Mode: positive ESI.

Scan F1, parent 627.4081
strong (>30%): 305.1975 [C16H25N4O2+] 277.2029 [C15H25N4O+] 192.1133 [C10H14N3O+] 164.1183 [C9H14N3+]
medium (5-30%): 515.3324 473.2754 326.2079 [C16H28N3O4+] 211.1443 [C11H19N2O2+] 190.1213 183.1493 [C10H19N2O+] 116.0706 [C5H10NO2+]
weak (<5%): 487.3393 439.2936 331.1767 324.2276 287.1869 279.1709 245.1286 234.1242 229.1531 227.1392 217.1341 140.1433 130.0864 [C6H12NO2+] 126.0552 98.0600 95.0604 86.0964 [C5H12N+]
Likely formula C30H54N6O8 ([M+H]+, ion C30H55N6O8+). Likely class: Polypeptides. This scan alone may not settle the call. (p = 0.92). Eluted at 338 s.

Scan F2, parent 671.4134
strong (>30%): 475.2816 [C26H39N2O6+] 474.2788
medium (5-30%): 473.2758 [C25H37N4O5+] 378.2301 377.2269 376.2232 [C20H30N3O4+] 362.1970 361.1949 [C28H25+] 280.1739 279.1706 [C15H23N2O3+] 246.1316 245.1283 [C14H17N2O2+] 218.1367 217.1335 [C13H17N2O+] 126.0547 [C6H8NO2+] 121.0839 120.0804 [C8H10N+] 98.0597 [C5H8NO+]
weak (<5%): 360.1909 344.1874 343.1839 342.1810 281.1763 247.1346 219.1397 195.1126 171.1492 99.0631
[M+H]+ of C35H54N6O7; a weak lead is CC(C)CC(NC(=O)C(Cc1ccccc1)NC(=O)C1CCCN1C(=O)C1CCCN1C(=O)C(NC(=O)C(N)C(C)C)C(C)C)C(=O)O or something close to it. (p = 0.51). Eluted at 339 s.
Candidates for C35H54N6O7 [M+H]+, with the chance of each: CC(C)CC(NC(=O)C(Cc1ccccc1)NC(=O)C1CCCN1C(=O)C1CCCN1C(=O)C(NC(=O)C(N)C(C)C)C(C)C)C(=O)O (23%); CCC(C)C(NC(=O)C(Cc1ccccc1)NC(=O)C1CCCN1C(=O)C1CCCN1C(=O)C(NC(=O)C(N)C(C)C)C(C)C)C(=O)O (in silico) (3%); other (74%)

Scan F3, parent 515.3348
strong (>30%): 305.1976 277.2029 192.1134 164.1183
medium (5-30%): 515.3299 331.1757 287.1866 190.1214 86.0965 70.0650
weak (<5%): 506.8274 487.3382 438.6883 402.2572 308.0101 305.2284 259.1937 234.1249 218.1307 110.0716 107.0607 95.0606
Small ions: 164.1183 C9H14N3+, 86.0965 C5H12N+, 70.0650 C4H8N+. Eluted at 340 s.

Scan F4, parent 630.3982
strong (>30%): 305.1978 [C16H25N4O2+] 277.2032 [C15H25N4O+] 192.1135 [C10H14N3O+] 164.1185 [C9H14N3+]
medium (5-30%): 630.3969 [C32H52N7O6+ (precursor)] 515.3333 [C27H43N6O4+] 326.2083 211.1445 [C11H19N2O2+] 190.1215 183.1495 [C10H19N2O+] 116.0707 [C5H10NO2+]
weak (<5%): 487.3406 439.2908 331.1795 324.2293 287.1877 277.2381 277.1677 259.1919 234.1237 [C12H16N3O2+] 229.1558 218.1291 192.1337 192.0929 140.1432 95.0603 86.0964
Best ion formula, uncertain: C32H52N7O6+. (p = 0.61). Eluted at 342 s.

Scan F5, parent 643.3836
strong (>30%): 342.2391 [C17H32N3O4+] 211.1445 [C11H19N2O2+] 183.1494 [C10H19N2O+] 127.0866 [C6H11N2O+]
medium (5-30%): 512.2881 [C27H38N5O5+] 484.2905 [C26H38N5O4+] 399.2027 [C21H27N4O4+] 371.2071 302.1512 284.1401 [C16H18N3O2+] 245.1869 [C12H25N2O3+] 245.1284 [C14H17N2O2+] 217.1344 [C13H17N2O+] 155.0817 [C7H11N2O2+] 120.0808 [C8H10N+] 86.0966 [C5H12N+]
weak (<5%): 489.3078 [C26H41N4O5+] 370.2030 206.9380 88.8675
[M+H]+ of C33H50N6O7; a weak lead is CCC(C)C(NC(=O)C1CCCN1C(=O)C(Cc1ccccc1)NC(=O)C1CCCN1C(=O)CN)C(=O)NC(CC(C)C)C(=O)O or something close to it. (p = 0.50). Eluted at 346 s.
Candidates for C33H50N6O7 [M+H]+, with the chance of each: CCC(C)C(NC(=O)C1CCCN1C(=O)C(Cc1ccccc1)NC(=O)C1CCCN1C(=O)CN)C(=O)NC(CC(C)C)C(=O)O (14%); CCC(C)C(NC(=O)C(NC(=O)C1CCCN1C(=O)C(Cc1ccccc1)NC(=O)C1CCCN1C(=O)CN)C(C)CC)C(=O)O (9%); CC(C)CC(NC(=O)C(CC(C)C)NC(=O)C1CCCN1C(=O)C(Cc1ccccc1)NC(=O)C1CCCN1C(=O)CN)C(=O)O (in silico) (4%); other (73%)

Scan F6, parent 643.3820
strong (>30%): 473.2776 144.1019 [C7H14NO2+] 98.0600 [C5H8NO+]
medium (5-30%): 376.2250 343.2427 [C26H31+] 342.2402 342.1837 279.1716 [C15H23N2O3+] 269.1503 263.1397 [C14H19N2O3+] 245.1293 [C14H17N2O2+] 241.1555 [C12H21N2O3+] 217.1342 [C13H17N2O+] 212.1462 211.1450 [C11H19N2O2+] 184.1536 183.1499 [C10H19N2O+] 155.0825 [C7H11N2O2+] 127.0870 [C6H11N2O+] 126.0549 [C6H8NO2+] 120.0807 [C8H10N+]
weak (<5%): 360.1903 86.0966
Likely formula C33H50N6O7 ([M+H]+, ion C33H51N6O7+). Likely class: Polypeptides. This scan alone may not settle the call. (p = 0.86). Eluted at 347 s.
Candidates for C33H50N6O7 [M+H]+, with the chance of each: CCC(C)C(NC(=O)C1CCCN1C(=O)C(Cc1ccccc1)NC(=O)C1CCCN1C(=O)CN)C(=O)NC(CC(C)C)C(=O)O (15%); CCC(C)C(NC(=O)C(NC(=O)C1CCCN1C(=O)C(Cc1ccccc1)NC(=O)C1CCCN1C(=O)CN)C(C)CC)C(=O)O (8%); other (77%)

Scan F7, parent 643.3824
strong (>30%): 211.1446 [C11H19N2O2+] 183.1498 [C10H19N2O+] 120.0808 [C8H10N+]
medium (5-30%): 514.2969 486.3083 [C26H40N5O4+] 435.2605 [C22H35N4O5+] 367.2353 344.2449 [C19H30N5O+] 343.2431 [C26H31+] 342.2402 310.2133 [C16H28N3O3+] 304.1674 302.1514 279.1715 [C15H23N2O3+] 184.1532 177.1033 155.0811 [C7H11N2O2+] 127.0865 [C6H11N2O+] 86.0970 [C5H12N+]
weak (<5%): 485.9641 452.9149 401.2105 314.6738 268.1683 247.1207 212.1489 156.0849
[M+H]+ of C33H50N6O7; a weak lead is CCC(C)C(N)C(=O)NCC(=O)NC(Cc1ccccc1)C(=O)N1CCCC1C(=O)NC(CC(C)C)C(=O)N1CCCC1C(=O)O or something close to it. (p = 0.50). Eluted at 351 s.

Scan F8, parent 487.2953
strong (>30%): 225.1606 [C12H21N2O2+] 197.1653 [C11H21N2O+]
medium (5-30%): 446.5484 338.2476 [C23H32NO+] 320.0328 263.1438 [C19H19O+] 209.1690 181.0977 [C9H13N2O2+] 151.0286 140.1435 [C9H18N+] 124.1123 [C8H14N+] 121.1182 104.0531 86.0964 [C5H12N+] 72.0806 [C4H10N+]
weak (<5%): 458.5118 241.1783 84.0809 [C5H10N+]
Best ion formula, uncertain: C26H39N4O5+. This scan alone may not settle the call. (p = 0.68). Eluted at 353 s.

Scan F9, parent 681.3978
strong (>30%): 473.2751 [C25H37N4O5+] 183.1493 [C10H19N2O+]
medium (5-30%): 376.2230 [C20H30N3O4+] 308.1973 [C16H26N3O3+] 279.1718 [C15H23N2O3+] 211.1441 [C11H19N2O2+] 201.1383 [C13H17N2+] 126.0546 [C6H8NO2+] 98.0598 [C5H8NO+] 86.0964 [C5H12N+]
weak (<5%): 385.8949 326.2073 [C16H28N3O4+] 208.8850 195.1131 167.1180 162.8826 117.0433
Best ion formula, uncertain: C36H53N6O7+. (p = 0.81). Eluted at 354 s.

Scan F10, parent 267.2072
strong (>30%): 208.1697 [C13H22NO+ (C2H5NO lost)] 166.1226 [C10H16NO+] 114.0913 [C6H12NO+] 72.0807 [C4H10N+]
medium (5-30%): 267.2072 [C15H27N2O2+ (precursor)] 225.1962 [C13H25N2O+ (C2H2O lost)] 207.1857 [C13H23N2+ (C2H4O2 lost)] 154.1224 [C9H16NO+] 138.1276 [C9H16N+] 124.0866 124.0756 [C7H10NO+] 123.0789
weak (<5%): 248.9044 208.1469 198.0331 141.1440 109.1014 96.0806 95.0852 81.0698 81.0447 72.0443 70.0652 [C4H8N+] 69.0699 [C5H9+] 55.9344 55.0541
Likely formula C15H26N2O2 ([M+H]+, ion C15H27N2O2+). (p = 0.86). Eluted at 359 s.

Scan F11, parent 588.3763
strong (>30%): 457.2829 358.2132 [C20H28N3O3+] 344.1980 [C19H26N3O3+] 245.1293 [C14H17N2O2+] 217.1341 [C13H17N2O+] 197.1288 [C10H17N2O2+] 169.1337 [C9H17N2O+] 120.0807 [C8H10N+]
medium (5-30%): 588.3792 [C31H50N5O6+ (precursor)] 489.3106 487.1870 430.3972 429.2878 404.3510 392.2516 [C16H34N5O6+] 261.1599 [C15H21N2O2+] 245.1873 233.1657 [C14H21N2O+] 211.1440 [C11H19N2O2+] 183.1493 [C10H19N2O+] 116.0703 [C5H10NO2+] 86.0962 [C5H12N+]
weak (<5%): 487.2603 473.9084 379.7280
[M+H]+ of C31H49N5O6; a weak lead is CCC(C)C(NC(=O)C1CCCN1C(=O)C(N)Cc1ccccc1)C(=O)NC(CC(C)C)C(=O)NC(C(=O)O)C(C)C or something close to it. (p = 0.51). Eluted at 360 s.

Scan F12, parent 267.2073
strong (>30%): 208.1701 [C13H22NO+ (C2H5NO lost)] 166.1230 [C10H16NO+] 114.0915 [C6H12NO+] 72.0808 [C4H10N+]
medium (5-30%): 267.2075 [C15H27N2O2+ (precursor)] 225.1968 [C13H25N2O+ (C2H2O lost)] 154.1229 [C9H16NO+] 124.0759 [C7H10NO+] 70.0652 [C4H8N+]
weak (<5%): 239.2125 207.1861 [C13H23N2+ (C2H4O2 lost)] 180.1752 156.1385 138.1280 137.0963 112.0758 109.1013 83.0493 72.0445 69.0699 60.0445 55.0543
Likely formula C15H26N2O2 ([M+H]+, ion C15H27N2O2+). (p = 0.86). Eluted at 375 s.

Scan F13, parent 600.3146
strong (>30%): 275.1144 [C13H15N4O3+] 247.1192 [C12H15N4O2+] 211.1444 [C11H19N2O2+] 183.1494 [C10H19N2O+]
medium (5-30%): 372.1672 [C18H22N5O4+] 326.2077 116.0707 [C5H10NO2+]
weak (<5%): 485.2485 275.1492 229.1552 211.1209 180.0403 [C7H6N3O3+]
Best ion formula, uncertain: C29H42N7O7+. (p = 0.62). Eluted at 376 s.

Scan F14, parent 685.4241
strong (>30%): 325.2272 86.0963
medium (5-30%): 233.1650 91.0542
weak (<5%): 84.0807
Small ions: 91.0542 C7H7+, 86.0963 C5H12N+. Eluted at 378 s.

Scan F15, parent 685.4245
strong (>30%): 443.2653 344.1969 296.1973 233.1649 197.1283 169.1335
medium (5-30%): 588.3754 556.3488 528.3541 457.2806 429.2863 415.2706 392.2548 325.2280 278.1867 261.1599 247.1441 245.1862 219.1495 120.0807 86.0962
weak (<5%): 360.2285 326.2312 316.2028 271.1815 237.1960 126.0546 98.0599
Small ions: 120.0807 C8H10N+, 86.0962 C5H12N+. Eluted at 379 s.

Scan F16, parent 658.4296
strong (>30%): 333.2294 [C18H29N4O2+] 305.2355 [C19H31NO2+•] 220.1451 [C12H18N3O+] 192.1497 [C11H18N3+]
medium (5-30%): 658.4301 [C34H56N7O6+ (precursor)] 543.3635 [C29H47N6O4+] 326.2077 218.1512 211.1441 [C11H19N2O2+] 183.1499 [C10H19N2O+] 116.0704 [C5H10NO2+] 82.9389
Best ion formula, uncertain: C34H56N7O6+. Another ion of the same compound would help confirm this. (p = 0.50). Eluted at 381 s.

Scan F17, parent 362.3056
strong (>30%): 362.3071 [C23H40NO2+ (precursor)] 91.0542 [C7H7+]
medium (5-30%): 270.2441 [C16H32NO2+ (C7H8 lost)] 254.2478 [C16H32NO+]
weak (<5%): 252.2312 [C16H30NO+] 108.9713 72.9534
[M]+ of C23H40NO2; probably C[N+](C)(CCCCCCCCCCCCCC(=O)O)Cc1ccccc1 or a near isomer. (p = 0.80). Eluted at 381 s.
Candidates for C23H40NO2 [M]+, with the chance of each: C[N+](C)(CCCCCCCCCCCCCC(=O)O)Cc1ccccc1 (80%); other (20%)

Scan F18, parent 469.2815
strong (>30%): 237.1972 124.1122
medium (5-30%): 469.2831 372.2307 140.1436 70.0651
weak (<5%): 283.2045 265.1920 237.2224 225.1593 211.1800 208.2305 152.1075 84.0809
Candidate ion formulas, none certain: C26H37N4O4+ (97% of fragment height). Small ions: 140.1436 C9H18N+, 124.1122 C8H14N+, 70.0651 C4H8N+. Eluted at 385 s.

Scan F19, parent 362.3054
strong (>30%): 362.3070 [C23H40NO2+ (precursor)] 91.0541 [C7H7+]
medium (5-30%): 270.2438 [C16H32NO2+ (C7H8 lost)] 254.2486 [C16H32NO+] 252.2330 [C16H30NO+] 209.1292 154.1227 [C9H16NO+] 125.0710 84.0807 [C5H10N+]
weak (<5%): 137.0962 136.1718 70.0651 70.0015
[M]+ of C23H40NO2; probably C[N+](C)(CCCCCCCCCCCCCC(=O)O)Cc1ccccc1 or a near isomer. (p = 0.78). Eluted at 387 s.
Candidates for C23H40NO2 [M]+, with the chance of each: C[N+](C)(CCCCCCCCCCCCCC(=O)O)Cc1ccccc1 (78%); other (22%)

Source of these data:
Source: Burkholderia
MS platform: Orbitrap ID-X
Preparation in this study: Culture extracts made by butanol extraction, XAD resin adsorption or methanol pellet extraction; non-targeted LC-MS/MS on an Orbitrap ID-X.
This injection: extract: butanol; method: Orbitrap ID-X LC-MS/MS; medium: M20
Study: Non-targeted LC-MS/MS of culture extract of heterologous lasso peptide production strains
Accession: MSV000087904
